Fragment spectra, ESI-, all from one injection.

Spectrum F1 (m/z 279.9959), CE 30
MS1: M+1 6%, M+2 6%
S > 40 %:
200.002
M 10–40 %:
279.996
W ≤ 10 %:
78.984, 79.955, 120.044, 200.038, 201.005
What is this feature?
Peaks explained: 120.044 C7H6NO-, 78.984 CH3O2S-. Likely formula C8H11NO6S2 ([M-H]-, ion C8H10NO6S2-). It comes off at 5.8 min.

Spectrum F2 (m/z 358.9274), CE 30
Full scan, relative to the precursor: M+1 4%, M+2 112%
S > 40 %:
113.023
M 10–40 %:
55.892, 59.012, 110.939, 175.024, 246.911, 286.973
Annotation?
Best ion formula, uncertain: C8H11Cl4O7-. Another ion of the same compound would help confirm this. (p = 0.70). It comes off at 5.9 min.

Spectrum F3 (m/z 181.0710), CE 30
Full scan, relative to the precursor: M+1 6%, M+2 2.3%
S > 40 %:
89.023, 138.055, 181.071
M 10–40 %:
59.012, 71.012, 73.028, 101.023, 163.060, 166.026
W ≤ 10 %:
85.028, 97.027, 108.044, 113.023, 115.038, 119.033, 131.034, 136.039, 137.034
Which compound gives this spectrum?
Neutral losses: H2O to 163.060. Main product ions: 101.023 C4H5O3-, 89.023 C3H5O3-. Likely Mannitol, OCC(O)C(O)C(O)C(O)CO or a close isomer (C6H14O6, [M-H]-). Likely class: Organooxygen compounds. (p = 0.89). It comes off at 6.0 min.
Chance of each structure for C6H14O6 [M-H]-: Mannitol, OCC(O)C(O)C(O)C(O)CO (0.89); something else (0.11)

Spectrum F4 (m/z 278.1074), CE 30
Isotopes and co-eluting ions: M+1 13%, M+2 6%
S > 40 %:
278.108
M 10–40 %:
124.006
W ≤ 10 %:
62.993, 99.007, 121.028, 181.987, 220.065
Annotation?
Candidate ion formulas, none certain: C11H20NO5S-, score 0.40. It comes off at 6.8 min.

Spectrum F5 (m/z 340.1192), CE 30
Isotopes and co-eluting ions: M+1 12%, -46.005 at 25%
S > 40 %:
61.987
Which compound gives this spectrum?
Candidate ion formulas, none certain: C19H18NO5-, score 0.38. It comes off at 7.1 min.

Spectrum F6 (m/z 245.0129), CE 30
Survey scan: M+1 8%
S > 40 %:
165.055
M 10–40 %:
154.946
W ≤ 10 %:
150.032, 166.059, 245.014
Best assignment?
Neutral losses: SO3 to 165.055. Likely formula C9H10O6S ([M-H]-, ion C9H9O6S-). (p = 0.84). It comes off at 7.3 min.
Chance of each structure for C9H10O6S [M-H]-: Paeonol sulfate, COc1ccc(C(C)=O)c(OS(=O)(=O)O)c1 (0.13); something else (0.87)

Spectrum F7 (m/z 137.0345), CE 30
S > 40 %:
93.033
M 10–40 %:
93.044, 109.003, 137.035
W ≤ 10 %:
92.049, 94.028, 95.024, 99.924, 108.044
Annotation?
Assigned ions: 109.003 C4HN2O2-, 93.044 C5H5N2-. Likely formula C6H6N2O2 ([M-H]-, ion C6H5N2O2-). The spectrum may be mixed. It comes off at 7.5 min.

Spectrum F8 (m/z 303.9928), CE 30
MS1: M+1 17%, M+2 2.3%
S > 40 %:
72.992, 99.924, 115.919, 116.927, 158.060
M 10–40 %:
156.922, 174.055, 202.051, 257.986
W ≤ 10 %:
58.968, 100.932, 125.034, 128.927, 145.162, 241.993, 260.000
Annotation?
Neutral losses: CH2O2 to 257.986. Small ions: 72.992 C2HO3-. It comes off at 7.5 min.

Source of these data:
Species: Mus musculus
MS platform: Thermo Q Exactive Orbitrap
Study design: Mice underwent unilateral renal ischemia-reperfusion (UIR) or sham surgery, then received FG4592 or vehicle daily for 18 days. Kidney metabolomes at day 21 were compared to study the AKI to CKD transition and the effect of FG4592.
Method: negative mode
Treatment: sham surgery
Time: day 21 after surgery
Material: kidney
Strain: C57BL/6
Project: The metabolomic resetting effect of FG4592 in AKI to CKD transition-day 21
